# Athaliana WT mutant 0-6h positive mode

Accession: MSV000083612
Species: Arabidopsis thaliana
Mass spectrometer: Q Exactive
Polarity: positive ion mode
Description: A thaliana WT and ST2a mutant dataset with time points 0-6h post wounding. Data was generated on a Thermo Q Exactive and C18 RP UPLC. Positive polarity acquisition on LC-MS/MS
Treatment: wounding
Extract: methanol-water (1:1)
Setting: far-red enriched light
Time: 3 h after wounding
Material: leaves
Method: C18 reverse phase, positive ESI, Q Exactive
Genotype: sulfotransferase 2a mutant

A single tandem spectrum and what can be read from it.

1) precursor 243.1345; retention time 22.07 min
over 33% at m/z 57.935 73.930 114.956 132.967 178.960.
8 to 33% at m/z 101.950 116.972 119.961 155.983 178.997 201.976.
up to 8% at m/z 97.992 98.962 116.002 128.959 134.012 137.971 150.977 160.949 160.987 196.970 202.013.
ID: Ion formula probably C12H15N6+. Another ion of the same compound would help confirm this. Much of the strong signal is not assigned to this ion.
